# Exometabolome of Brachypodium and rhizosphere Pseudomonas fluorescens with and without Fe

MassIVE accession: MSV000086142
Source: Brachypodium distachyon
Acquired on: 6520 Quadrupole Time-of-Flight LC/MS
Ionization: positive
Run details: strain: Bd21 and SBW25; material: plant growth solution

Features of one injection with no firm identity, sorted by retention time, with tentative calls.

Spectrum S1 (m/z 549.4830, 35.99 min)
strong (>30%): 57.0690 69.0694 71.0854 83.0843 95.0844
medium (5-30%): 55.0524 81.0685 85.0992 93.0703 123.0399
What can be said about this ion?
C35H65O4+; most likely C35H66O5 as [M+H-H2O]+. No structure assigned. Class: Glycerolipids. A better scan would help confirm this. Estimated probability 0.88.
Annotated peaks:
- 57.0690 C4H9+
- 69.0694 C5H9+
- 71.0854 C5H11+
- 81.0685 C6H9+
- 83.0843 C6H11+
- 95.0844 C7H11+

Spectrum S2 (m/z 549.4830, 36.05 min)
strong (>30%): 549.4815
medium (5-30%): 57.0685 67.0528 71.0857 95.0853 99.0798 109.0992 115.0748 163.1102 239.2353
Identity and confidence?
Best ion formula, uncertain: C35H65O4+. Estimated probability 0.81.
Annotated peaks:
- 57.0685 C4H9+
- 67.0528 C5H7+
- 71.0857 C5H11+
- 95.0853 C7H11+
- 99.0798 C6H11O+
- 115.0748 C6H11O2+
- 163.1102 C11H15O+
- 239.2353 C16H31O+
- 549.4815 C35H65O4+ precursor

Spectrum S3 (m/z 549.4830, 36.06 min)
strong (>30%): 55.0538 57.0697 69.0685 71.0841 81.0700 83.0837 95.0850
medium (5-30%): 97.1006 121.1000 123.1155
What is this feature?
Best ion formula, uncertain: C35H65O4+.
Annotated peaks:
- 55.0538 C4H7+
- 57.0697 C4H9+
- 69.0685 C5H9+
- 71.0841 C5H11+
- 81.0700 C6H9+
- 95.0850 C7H11+
- 97.1006 C7H13+
- 121.1000 C9H13+
- 123.1155 C9H15+

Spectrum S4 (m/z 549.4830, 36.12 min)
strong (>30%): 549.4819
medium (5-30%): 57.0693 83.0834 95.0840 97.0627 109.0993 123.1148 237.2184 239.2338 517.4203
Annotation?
Best ion formula, uncertain: C35H65O4+.

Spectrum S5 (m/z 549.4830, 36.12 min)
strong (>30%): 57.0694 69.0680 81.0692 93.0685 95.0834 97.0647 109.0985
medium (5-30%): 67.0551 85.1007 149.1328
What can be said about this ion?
The ion is C35H65O4+. A better scan would help confirm this.

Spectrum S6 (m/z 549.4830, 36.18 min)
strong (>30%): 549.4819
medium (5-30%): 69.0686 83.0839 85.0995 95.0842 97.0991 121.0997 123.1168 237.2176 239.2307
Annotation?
The ion is C35H65O4+. A better scan would help confirm this.

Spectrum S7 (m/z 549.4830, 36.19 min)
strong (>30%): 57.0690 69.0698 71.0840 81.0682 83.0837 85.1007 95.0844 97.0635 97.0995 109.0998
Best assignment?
C35H65O4+; most likely C35H66O5 as [M+H-H2O]+. No structure assigned. Class: Glycerolipids. A better scan would help confirm this. Estimated probability 0.89.
Annotated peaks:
- 57.0690 C4H9+
- 69.0698 C5H9+
- 71.0840 C5H11+
- 81.0682 C6H9+
- 85.1007 C6H13+
- 95.0844 C7H11+
- 97.0635 C6H9O+
- 97.0995 C7H13+
- 109.0998 C8H13+

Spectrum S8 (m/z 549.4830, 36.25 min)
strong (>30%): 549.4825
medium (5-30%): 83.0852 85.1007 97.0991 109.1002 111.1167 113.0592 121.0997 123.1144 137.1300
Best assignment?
The ion is C35H65O4+. A better scan would help confirm this.

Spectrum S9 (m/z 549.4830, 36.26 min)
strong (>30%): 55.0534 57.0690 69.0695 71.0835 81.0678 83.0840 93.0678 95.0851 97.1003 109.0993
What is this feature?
C35H65O4+; most likely C35H66O5 as [M+H-H2O]+. No structure assigned. A better scan would help confirm this. Estimated probability 0.90.
Annotated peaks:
- 55.0534 C4H7+
- 57.0690 C4H9+
- 69.0695 C5H9+
- 83.0840 C6H11+
- 95.0851 C7H11+
- 97.1003 C7H13+
- 109.0993 C8H13+

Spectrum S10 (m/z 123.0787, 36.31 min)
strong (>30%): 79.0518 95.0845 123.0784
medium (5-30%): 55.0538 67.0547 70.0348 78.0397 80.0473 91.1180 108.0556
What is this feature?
C8H11O+; most likely C8H10O as [M+H]+. No structure assigned. A better scan would help confirm this. Estimated probability 0.71.
Annotated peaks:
- 55.0538 C4H7+ loss of C4H4O
- 67.0547 C5H7+ loss of C3H4O
- 95.0845 C7H11+ loss of CO
- 108.0556 C7H8O+•
- 123.0784 C8H11O+ precursor

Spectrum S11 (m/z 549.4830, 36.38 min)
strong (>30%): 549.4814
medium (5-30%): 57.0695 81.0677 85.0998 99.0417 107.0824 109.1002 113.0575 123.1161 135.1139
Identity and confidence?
Best ion formula, uncertain: C35H65O4+.

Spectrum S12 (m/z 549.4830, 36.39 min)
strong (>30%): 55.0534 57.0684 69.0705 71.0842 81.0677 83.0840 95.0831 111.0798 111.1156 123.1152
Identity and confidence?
The ion is C35H65O4+. A better scan would help confirm this.

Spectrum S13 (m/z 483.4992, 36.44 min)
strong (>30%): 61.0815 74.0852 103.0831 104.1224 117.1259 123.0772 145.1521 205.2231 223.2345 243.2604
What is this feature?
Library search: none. No formula scored well. Small ions: 117.1259 C7H17O+.

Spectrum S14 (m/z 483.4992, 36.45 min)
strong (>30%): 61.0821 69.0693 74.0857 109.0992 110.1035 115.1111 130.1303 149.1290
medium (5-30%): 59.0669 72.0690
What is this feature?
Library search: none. No formula scored well. Small ions: 115.1111 C7H15O+, 69.0693 C5H9+.

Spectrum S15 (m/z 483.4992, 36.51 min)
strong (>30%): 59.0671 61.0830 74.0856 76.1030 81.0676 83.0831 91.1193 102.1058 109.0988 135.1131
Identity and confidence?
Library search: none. No formula scored well.

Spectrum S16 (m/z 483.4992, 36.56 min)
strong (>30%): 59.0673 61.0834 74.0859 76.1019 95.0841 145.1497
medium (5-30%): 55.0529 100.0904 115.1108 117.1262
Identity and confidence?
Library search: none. No formula scored well. Small ions: 117.1262 C7H17O+, 95.0841 C7H11+, 55.0529 C4H7+.

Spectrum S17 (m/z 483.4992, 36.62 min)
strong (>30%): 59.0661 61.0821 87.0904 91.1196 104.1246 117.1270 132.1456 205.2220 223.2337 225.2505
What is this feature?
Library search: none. No formula scored well. Small ions: 117.1270 C7H17O+, 87.0904 C4H11N2+.

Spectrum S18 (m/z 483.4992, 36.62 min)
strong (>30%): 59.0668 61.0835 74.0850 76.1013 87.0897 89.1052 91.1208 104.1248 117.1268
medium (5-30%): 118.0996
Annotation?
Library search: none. No formula scored well. Small ions: 117.1268 C7H17O+.

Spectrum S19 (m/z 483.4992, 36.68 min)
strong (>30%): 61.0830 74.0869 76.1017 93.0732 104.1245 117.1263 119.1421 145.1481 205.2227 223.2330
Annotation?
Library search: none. No formula scored well. Small ions: 117.1263 C7H17O+.

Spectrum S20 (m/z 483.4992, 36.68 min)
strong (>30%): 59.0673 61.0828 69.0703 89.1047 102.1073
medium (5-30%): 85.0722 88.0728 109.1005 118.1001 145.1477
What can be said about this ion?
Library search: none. No formula scored well. Small ions: 109.1005 C8H13+, 69.0703 C5H9+.

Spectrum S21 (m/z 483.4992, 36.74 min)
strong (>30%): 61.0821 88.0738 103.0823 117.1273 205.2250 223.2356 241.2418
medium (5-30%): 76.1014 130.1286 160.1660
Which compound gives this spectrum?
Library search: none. No formula scored well. Small ions: 117.1273 C7H17O+.

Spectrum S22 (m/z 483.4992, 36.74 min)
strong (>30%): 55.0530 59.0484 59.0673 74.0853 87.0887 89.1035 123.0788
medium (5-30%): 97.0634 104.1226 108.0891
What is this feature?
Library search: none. No formula scored well. Small ions: 59.0484 C3H7O+, 55.0530 C4H7+.

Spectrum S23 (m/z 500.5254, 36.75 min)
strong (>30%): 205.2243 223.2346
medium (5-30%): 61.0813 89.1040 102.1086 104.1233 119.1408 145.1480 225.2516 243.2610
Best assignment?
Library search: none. No formula scored well.

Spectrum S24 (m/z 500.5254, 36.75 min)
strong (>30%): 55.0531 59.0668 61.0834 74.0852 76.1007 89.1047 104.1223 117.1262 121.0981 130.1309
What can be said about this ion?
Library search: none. No formula scored well. Small ions: 117.1262 C7H17O+, 55.0531 C4H7+.

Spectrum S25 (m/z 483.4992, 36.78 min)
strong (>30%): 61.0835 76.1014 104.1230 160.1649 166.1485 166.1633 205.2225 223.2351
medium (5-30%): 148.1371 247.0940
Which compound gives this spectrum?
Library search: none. No formula scored well.

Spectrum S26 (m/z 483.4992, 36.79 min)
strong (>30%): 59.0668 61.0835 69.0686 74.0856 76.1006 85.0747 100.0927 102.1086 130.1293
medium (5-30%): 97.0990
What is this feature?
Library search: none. No formula scored well. Small ions: 85.0747 C4H9N2+, 69.0686 C5H9+.

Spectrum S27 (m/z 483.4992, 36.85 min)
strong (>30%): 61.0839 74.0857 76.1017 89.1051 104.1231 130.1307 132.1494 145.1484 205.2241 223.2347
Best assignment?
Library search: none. No formula scored well. Small ions: 132.1494 C6H18N3+.

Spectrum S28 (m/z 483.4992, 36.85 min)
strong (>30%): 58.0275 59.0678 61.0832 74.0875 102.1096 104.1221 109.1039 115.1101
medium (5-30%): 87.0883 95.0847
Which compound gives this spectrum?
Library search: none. No formula scored well. Small ions: 95.0847 C7H11+, 58.0275 C2H4NO+.

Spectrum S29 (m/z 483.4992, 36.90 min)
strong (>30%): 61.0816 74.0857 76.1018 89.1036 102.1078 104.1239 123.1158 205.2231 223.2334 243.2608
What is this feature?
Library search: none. No formula scored well. Small ions: 123.1158 C9H15+.

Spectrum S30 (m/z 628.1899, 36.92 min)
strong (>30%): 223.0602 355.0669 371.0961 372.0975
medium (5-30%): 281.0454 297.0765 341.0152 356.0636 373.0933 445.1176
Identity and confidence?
Likely siloxane background ion. Estimated probability 0.95.
